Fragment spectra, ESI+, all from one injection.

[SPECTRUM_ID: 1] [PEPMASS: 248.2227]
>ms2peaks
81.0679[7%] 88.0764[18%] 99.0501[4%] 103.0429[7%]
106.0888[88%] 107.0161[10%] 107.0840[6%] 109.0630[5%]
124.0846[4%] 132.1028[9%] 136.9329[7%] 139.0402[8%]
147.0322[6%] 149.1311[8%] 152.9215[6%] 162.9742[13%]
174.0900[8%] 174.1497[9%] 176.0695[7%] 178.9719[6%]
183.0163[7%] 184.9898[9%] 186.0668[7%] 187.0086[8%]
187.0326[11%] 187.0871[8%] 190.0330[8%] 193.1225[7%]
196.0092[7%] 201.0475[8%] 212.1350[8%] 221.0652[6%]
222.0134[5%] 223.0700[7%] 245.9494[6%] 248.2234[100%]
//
Fragments with one fitting formula: 132.1028 C6H14NO2+, 88.0764 C4H10NO+. No confident formula. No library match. Elutes at 3.7 min.

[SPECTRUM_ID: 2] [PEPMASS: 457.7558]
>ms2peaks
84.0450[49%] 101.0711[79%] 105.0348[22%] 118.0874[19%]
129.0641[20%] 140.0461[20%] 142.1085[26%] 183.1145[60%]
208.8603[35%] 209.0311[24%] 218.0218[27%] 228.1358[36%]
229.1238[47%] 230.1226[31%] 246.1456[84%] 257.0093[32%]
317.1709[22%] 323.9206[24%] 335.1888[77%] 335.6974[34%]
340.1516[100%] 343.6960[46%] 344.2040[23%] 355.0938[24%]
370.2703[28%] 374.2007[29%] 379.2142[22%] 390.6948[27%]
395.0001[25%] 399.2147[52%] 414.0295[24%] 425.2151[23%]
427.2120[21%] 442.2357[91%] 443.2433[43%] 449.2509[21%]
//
Fragments with one fitting formula: 140.0461 C5H6N3O2+, 118.0874 C5H12NO2+, 101.0711 C4H9N2O+, 84.0450 C4H6NO+. Often a marker: 84.0450 (glutamate or glutamine fragment); isomers are possible. No confident formula. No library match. Elutes at 3.7 min.

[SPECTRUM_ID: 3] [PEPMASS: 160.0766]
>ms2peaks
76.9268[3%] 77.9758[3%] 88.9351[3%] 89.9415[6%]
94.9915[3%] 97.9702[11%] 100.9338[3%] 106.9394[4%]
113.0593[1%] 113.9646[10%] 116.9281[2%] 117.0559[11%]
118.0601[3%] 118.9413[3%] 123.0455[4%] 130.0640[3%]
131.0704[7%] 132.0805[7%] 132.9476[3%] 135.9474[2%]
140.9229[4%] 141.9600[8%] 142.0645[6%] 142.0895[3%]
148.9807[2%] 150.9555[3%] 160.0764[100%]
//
No confident formula. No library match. Elutes at 0.7 min.

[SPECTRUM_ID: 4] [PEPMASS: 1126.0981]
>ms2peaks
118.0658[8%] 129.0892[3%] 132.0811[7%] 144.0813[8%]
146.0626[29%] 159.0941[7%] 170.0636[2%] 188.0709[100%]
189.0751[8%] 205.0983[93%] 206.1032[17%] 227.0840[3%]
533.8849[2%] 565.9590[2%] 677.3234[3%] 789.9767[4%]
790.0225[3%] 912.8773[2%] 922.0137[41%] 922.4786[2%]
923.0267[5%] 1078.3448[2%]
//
Fragments with one fitting formula: 144.0813 C10H10N+, 132.0811 C9H10N+, 118.0658 C8H8N+. No confident formula. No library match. Elutes at 2.8 min.

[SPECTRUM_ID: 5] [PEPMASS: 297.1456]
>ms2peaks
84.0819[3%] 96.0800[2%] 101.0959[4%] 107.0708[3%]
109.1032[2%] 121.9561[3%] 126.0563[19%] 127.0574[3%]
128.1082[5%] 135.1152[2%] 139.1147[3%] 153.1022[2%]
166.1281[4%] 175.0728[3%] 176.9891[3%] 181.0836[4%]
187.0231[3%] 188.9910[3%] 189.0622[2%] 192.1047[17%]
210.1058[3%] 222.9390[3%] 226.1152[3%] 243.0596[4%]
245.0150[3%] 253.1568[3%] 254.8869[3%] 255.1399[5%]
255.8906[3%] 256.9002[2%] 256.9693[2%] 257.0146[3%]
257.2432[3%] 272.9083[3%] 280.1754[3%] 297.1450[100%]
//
Mass differences fit CO2 to 253.1568. Fragments with one fitting formula: 128.1082 C7H14NO+, 126.0563 C6H8NO2+, 107.0708 C4H11O3+, 84.0819 C5H10N+. Often a marker: 84.0819 (lysine or pipecolate immonium); isomers are possible. No confident formula. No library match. Elutes at 3.1 min.

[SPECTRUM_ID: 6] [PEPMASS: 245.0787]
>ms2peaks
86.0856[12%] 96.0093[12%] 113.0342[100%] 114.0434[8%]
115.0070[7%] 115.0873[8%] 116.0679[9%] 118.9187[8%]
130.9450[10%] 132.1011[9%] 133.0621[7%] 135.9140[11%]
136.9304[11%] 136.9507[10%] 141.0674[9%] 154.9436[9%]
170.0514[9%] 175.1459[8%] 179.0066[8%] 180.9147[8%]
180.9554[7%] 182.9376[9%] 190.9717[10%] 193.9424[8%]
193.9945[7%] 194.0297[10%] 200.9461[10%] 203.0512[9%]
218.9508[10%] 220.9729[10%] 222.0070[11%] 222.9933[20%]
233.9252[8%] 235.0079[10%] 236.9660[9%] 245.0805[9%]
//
Tentative composition C12H14NaO4+. This ion alone may not settle the call. Some main peaks are unassigned, so the spectrum may be mixed. Elutes at 0.7 min.

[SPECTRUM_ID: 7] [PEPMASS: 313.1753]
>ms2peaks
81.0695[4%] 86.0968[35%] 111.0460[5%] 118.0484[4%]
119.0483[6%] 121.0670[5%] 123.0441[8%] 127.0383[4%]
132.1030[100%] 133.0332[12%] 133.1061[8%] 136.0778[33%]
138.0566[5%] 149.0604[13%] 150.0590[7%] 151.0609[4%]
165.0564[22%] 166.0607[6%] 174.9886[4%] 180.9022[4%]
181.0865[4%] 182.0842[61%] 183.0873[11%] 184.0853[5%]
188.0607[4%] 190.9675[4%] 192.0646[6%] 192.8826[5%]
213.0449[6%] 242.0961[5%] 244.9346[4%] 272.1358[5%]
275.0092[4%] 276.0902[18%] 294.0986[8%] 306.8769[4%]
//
Fragments with one fitting formula: 132.1030 C6H14NO2+, 86.0968 C5H12N+. Often a marker: 86.0968 (leucine or isoleucine immonium); isomers are possible. Tentative formulas, best first: C15H25N2O5+ (45% of fragment height). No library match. Elutes at 0.6 min.

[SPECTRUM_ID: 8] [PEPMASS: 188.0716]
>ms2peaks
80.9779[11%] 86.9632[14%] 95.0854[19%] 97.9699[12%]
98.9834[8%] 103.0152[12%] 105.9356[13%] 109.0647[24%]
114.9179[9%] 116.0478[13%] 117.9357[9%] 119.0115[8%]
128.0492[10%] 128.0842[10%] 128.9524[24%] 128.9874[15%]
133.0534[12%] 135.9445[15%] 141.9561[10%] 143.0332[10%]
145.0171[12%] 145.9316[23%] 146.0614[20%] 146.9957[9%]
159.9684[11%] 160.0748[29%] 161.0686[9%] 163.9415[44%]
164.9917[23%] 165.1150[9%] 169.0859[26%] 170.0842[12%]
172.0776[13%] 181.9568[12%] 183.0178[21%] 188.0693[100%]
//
Mass differences fit C2H2O to 146.0614. No confident formula. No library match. Elutes at 3.5 min.

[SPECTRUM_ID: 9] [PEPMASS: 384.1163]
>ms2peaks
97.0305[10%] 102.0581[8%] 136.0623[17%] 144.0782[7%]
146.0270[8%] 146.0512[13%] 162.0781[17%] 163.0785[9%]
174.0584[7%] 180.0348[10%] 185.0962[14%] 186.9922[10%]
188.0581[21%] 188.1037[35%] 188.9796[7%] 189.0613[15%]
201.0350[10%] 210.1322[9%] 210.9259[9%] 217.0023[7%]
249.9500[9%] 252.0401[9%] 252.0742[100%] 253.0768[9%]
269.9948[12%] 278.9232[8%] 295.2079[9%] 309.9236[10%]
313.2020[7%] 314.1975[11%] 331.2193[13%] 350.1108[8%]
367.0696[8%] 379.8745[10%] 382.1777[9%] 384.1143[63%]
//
No confident formula. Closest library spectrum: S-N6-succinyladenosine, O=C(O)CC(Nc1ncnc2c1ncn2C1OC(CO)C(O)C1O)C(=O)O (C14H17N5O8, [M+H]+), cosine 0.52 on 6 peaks; too weak to name it. Elutes at 3.1 min.

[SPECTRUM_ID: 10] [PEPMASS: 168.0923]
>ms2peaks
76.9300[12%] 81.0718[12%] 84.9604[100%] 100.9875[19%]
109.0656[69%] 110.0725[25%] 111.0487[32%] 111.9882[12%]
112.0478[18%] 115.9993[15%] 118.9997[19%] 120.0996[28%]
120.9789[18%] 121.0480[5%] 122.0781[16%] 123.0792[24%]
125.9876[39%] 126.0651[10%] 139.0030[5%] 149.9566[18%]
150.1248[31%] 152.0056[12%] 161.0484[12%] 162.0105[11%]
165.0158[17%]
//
No confident formula. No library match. Elutes at 3.5 min.

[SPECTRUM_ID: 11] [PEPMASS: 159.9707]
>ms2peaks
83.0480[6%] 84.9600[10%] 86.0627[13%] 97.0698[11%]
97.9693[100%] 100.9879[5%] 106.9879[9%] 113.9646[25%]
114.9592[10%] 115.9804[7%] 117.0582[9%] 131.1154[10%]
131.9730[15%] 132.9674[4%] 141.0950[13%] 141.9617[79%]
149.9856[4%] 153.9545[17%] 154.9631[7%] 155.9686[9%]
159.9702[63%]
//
Tentative composition C4H2NO4S+. A better scan would help confirm this. Elutes at 1.6 min.

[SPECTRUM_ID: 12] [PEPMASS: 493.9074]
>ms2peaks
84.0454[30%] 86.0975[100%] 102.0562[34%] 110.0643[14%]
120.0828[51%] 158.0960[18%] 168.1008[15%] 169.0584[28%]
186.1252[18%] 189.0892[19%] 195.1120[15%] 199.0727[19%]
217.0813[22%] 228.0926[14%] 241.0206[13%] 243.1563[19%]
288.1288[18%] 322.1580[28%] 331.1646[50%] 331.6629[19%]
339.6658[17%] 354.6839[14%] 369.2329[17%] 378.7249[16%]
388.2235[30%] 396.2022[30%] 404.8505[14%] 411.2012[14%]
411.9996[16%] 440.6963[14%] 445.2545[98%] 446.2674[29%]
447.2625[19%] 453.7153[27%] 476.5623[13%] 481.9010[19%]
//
Fragments with one fitting formula: 102.0562 C4H8NO2+, 86.0975 C5H12N+, 84.0454 C4H6NO+. Often a marker: 86.0975 (leucine or isoleucine immonium), 84.0454 (glutamate or glutamine fragment); isomers are possible. No confident formula. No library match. Elutes at 3.8 min.

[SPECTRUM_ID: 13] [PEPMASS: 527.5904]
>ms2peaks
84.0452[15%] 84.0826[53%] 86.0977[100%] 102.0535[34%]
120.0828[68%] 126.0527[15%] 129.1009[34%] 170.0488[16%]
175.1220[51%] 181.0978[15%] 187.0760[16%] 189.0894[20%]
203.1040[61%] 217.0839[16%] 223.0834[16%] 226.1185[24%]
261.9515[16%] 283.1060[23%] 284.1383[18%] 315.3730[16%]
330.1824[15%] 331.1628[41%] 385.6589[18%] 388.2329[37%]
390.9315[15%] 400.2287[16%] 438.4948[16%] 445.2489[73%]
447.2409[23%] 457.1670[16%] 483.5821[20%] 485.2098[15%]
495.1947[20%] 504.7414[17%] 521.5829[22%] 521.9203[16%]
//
Fragments with one fitting formula: 86.0977 C5H12N+, 84.0452 C4H6NO+. Often a marker: 86.0977 (leucine or isoleucine immonium), 84.0452 (glutamate or glutamine fragment); isomers are possible. No confident formula. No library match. Elutes at 3.8 min.

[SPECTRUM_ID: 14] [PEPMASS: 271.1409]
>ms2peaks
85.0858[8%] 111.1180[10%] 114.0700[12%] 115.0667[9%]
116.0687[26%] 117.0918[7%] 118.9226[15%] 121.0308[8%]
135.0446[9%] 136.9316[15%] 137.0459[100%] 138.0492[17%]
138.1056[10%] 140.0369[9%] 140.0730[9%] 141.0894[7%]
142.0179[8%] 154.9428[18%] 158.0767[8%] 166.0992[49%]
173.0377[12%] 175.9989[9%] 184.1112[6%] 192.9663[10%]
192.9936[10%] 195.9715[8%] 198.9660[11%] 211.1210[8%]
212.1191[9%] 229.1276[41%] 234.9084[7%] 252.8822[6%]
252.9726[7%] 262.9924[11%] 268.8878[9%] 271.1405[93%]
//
Fragments with one fitting formula: 117.0918 C6H13O2+, 111.1180 C8H15+. No confident formula. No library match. Elutes at 0.7 min.

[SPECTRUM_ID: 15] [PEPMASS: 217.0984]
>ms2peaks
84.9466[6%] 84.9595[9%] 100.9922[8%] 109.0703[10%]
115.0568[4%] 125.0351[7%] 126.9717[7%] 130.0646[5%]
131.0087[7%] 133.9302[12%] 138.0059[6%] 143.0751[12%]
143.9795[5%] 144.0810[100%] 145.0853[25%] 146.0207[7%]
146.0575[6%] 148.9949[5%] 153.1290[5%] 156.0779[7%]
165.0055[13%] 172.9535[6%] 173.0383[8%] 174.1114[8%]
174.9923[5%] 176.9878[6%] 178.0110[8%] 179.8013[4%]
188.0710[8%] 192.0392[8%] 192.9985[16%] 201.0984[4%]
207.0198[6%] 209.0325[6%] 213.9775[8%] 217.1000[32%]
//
Fragments with one fitting formula: 144.0810 C10H10N+, 125.0351 C5H5N2O2+. No confident formula. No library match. Elutes at 3.3 min.

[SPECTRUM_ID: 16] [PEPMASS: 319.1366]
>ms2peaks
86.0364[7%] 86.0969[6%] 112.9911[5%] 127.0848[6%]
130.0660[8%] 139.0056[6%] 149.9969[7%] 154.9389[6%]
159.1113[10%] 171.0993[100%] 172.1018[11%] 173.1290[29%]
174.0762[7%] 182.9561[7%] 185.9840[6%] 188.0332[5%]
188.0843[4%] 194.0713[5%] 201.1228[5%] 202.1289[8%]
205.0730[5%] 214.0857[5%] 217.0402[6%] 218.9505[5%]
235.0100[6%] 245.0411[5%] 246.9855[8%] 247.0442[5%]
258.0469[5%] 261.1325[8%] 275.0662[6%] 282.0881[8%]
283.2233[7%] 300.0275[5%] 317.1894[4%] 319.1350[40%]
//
Fragments with one fitting formula: 130.0660 C9H8N+, 86.0969 C5H12N+. No confident formula. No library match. Elutes at 3.5 min.

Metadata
Sample origin: Mus musculus
Mass spectrometer: maXis 4G
Preparation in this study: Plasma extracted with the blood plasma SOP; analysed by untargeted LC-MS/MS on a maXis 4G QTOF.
Group: germ-free mouse
Study: Nobel twin study blood plasma
Tags: blood, serum, twins, NAFLD, Cirrhosis
